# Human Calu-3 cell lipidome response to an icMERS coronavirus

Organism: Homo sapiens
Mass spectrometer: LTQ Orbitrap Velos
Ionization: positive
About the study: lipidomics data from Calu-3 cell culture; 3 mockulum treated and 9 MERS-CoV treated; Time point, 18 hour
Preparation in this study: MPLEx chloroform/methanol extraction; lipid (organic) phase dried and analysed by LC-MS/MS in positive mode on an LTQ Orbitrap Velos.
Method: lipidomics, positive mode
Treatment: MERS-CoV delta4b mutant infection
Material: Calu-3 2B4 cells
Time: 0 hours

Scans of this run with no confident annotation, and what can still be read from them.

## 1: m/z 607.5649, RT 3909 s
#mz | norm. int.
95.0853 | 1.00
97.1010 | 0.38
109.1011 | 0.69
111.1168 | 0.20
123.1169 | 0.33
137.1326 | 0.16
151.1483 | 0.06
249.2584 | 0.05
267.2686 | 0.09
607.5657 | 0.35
The ion is C39H75O4+. Class: Glycerolipids.

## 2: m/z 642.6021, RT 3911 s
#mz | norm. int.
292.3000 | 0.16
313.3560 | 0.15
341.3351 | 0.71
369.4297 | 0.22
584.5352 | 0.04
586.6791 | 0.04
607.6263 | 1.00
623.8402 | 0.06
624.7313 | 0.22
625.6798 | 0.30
Best ion formula, uncertain: C39H80NO5+.

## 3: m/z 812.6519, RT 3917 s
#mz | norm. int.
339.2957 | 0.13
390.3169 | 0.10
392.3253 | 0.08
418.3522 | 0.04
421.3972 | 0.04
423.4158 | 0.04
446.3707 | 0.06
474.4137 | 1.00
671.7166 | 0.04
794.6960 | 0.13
The ion is C47H91NO7P+. This scan alone may not settle the call.

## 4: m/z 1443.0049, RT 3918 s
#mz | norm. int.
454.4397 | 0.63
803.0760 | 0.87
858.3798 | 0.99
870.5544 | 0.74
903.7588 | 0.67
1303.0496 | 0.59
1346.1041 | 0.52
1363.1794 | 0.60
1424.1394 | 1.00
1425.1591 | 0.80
Best ion formula, uncertain: C79H146NO17P2+. Much of the strong signal is not assigned to this ion.

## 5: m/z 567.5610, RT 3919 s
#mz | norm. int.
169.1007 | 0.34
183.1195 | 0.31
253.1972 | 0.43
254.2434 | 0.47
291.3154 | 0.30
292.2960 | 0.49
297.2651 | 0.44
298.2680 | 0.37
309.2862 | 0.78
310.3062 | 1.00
Small ions: 169.1007 C13H13+. No formula scored well. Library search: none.

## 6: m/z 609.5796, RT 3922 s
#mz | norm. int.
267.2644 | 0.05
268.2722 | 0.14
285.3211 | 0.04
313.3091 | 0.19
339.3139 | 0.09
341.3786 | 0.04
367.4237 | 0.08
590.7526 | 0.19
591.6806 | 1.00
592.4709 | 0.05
Likely inorganic or metal-containing ion. This scan alone may not settle the call.

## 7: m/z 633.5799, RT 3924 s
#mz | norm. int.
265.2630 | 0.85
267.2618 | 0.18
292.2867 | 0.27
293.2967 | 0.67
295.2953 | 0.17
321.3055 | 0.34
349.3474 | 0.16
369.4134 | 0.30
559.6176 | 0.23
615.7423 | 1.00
Best ion formula, uncertain: C41H77O4+. This scan alone may not settle the call.

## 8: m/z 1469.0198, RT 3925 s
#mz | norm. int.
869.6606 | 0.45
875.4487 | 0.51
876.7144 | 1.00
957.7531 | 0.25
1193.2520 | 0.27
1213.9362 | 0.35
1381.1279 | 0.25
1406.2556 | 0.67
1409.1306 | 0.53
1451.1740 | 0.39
Best ion formula, uncertain: C81H148NO17P2+. Much of the strong signal is not assigned to this ion.

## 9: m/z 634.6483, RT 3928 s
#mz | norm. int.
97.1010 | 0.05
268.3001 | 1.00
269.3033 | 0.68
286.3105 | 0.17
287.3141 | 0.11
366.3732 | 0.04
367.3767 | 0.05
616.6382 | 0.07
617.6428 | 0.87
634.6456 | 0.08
Likely formula C42H83NO2 ([M+H]+, ion C42H84NO2+).

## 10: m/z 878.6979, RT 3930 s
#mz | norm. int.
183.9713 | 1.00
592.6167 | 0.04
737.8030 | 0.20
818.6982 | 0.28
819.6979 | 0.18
Best ion formula, uncertain: C52H97NO7P+. This scan alone may not settle the call. Much of the strong signal is not assigned to this ion.

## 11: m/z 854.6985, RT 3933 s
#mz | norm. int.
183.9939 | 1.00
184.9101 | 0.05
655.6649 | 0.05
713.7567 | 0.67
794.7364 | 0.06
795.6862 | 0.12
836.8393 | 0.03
A weak lead: PC O-42:3, C50H96NO7P, [M+H]+. This scan alone may not settle the call.

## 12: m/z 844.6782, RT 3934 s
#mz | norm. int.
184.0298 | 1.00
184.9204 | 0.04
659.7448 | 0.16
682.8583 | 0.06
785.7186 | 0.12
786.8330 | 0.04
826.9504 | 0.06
Best ion formula, uncertain: C48H95NO8P+.

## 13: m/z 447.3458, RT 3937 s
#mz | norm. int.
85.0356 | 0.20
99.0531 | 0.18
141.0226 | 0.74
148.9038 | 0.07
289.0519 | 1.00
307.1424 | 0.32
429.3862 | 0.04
Best ion formula, uncertain: C28H47O4+. This scan alone may not settle the call. Much of the strong signal is not assigned to this ion.

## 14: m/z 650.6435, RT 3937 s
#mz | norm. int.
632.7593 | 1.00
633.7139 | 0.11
Best ion formula, uncertain: C42H84NO3+. This scan alone may not settle the call.

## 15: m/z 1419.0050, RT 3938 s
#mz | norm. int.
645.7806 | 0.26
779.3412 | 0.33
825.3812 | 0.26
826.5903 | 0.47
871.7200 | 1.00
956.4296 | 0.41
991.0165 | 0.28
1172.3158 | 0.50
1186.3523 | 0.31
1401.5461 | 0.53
Best ion formula, uncertain: C77H146NO17P2+. Much of the strong signal is not assigned to this ion.

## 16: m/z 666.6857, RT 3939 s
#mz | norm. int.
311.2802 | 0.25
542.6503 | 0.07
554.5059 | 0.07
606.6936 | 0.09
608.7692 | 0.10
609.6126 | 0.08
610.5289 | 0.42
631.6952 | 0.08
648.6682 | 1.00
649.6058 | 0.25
Likely inorganic or metal-containing ion.

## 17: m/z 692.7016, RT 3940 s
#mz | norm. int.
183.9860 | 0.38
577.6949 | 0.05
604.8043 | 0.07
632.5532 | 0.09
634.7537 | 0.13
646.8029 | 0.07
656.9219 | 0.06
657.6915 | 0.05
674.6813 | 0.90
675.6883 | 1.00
Likely inorganic or metal-containing ion.

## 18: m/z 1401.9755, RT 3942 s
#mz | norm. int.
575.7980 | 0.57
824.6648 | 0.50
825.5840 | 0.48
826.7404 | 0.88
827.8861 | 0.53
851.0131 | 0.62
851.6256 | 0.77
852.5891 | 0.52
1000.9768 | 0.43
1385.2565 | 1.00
Best ion formula, uncertain: C77H143O17P2+. Another ion of the same compound would help confirm this. Much of the strong signal is not assigned to this ion.

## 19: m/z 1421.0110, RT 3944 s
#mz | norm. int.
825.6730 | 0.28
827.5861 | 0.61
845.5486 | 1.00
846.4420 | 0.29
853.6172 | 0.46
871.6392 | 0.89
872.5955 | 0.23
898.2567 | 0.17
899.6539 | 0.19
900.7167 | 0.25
Best ion formula, uncertain: C77H146NO17P2+. What was isolated is the M+2 isotope of that ion.

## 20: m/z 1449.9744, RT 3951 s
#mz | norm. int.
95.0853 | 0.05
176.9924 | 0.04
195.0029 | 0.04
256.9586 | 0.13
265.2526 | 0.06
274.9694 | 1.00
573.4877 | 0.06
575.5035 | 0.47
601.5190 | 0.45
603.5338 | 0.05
Best ion formula, uncertain: C79H144NaO17P2+.

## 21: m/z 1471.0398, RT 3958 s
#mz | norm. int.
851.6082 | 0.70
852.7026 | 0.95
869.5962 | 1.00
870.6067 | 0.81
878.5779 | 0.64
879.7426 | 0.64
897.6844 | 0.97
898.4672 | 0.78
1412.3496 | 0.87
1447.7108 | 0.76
Best ion formula, uncertain: C81H150NO17P2+. This scan alone may not settle the call. Much of the strong signal is not assigned to this ion.

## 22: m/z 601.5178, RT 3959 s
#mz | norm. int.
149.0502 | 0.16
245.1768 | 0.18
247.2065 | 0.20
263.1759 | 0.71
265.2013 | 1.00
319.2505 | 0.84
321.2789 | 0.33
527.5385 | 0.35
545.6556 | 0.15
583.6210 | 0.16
Best ion formula, uncertain: C39H69O4+. This scan alone may not settle the call. Much of the strong signal is not assigned to this ion.

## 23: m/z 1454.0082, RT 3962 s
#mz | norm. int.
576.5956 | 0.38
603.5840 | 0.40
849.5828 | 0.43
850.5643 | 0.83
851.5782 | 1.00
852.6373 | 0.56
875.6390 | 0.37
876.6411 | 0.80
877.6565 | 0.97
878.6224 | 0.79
Best ion formula, uncertain: C81H147O17P2+. Another ion of the same compound would help confirm this. Much of the strong signal is not assigned to this ion.

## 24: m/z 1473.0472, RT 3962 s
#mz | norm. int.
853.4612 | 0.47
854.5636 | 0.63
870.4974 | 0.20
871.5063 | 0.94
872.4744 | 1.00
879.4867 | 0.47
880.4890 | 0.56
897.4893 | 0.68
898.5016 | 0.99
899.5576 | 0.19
Best ion formula, uncertain: C81H152NO17P2+. This scan alone may not settle the call. Much of the strong signal is not assigned to this ion.

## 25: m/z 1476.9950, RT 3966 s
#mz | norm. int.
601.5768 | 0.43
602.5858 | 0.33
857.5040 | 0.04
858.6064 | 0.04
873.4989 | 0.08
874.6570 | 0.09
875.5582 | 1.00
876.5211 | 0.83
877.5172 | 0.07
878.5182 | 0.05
Best ion formula, uncertain: C81H146NaO17P2+. What was isolated is the M+1 isotope of that ion.

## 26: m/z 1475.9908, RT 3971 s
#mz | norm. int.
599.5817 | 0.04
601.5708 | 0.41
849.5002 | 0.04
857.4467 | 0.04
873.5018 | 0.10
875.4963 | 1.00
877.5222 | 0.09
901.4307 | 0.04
Best ion formula, uncertain: C81H146NaO17P2+. This scan alone may not settle the call. Much of the strong signal is not assigned to this ion.

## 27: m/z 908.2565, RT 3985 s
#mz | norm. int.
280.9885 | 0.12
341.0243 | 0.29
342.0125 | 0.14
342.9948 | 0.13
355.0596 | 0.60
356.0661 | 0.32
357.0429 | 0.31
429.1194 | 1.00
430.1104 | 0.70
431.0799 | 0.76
Likely siloxane background ion. This scan alone may not settle the call.

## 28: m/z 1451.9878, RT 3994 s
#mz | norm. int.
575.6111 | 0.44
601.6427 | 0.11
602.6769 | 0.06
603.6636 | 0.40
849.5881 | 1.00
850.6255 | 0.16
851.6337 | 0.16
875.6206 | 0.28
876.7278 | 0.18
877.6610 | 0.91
Best ion formula, uncertain: C79H146NaO17P2+. This scan alone may not settle the call. Much of the strong signal is not assigned to this ion.

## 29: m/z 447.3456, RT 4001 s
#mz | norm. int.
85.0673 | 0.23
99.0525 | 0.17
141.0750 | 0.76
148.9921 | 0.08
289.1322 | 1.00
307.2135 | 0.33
Best ion formula, uncertain: C28H47O4+. This scan alone may not settle the call. Much of the strong signal is not assigned to this ion.

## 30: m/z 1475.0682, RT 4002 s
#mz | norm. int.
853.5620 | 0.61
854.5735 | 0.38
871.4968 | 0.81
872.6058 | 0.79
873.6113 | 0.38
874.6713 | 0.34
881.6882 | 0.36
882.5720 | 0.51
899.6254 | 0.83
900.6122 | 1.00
Best ion formula, uncertain: C81H154NO17P2+. Much of the strong signal is not assigned to this ion.
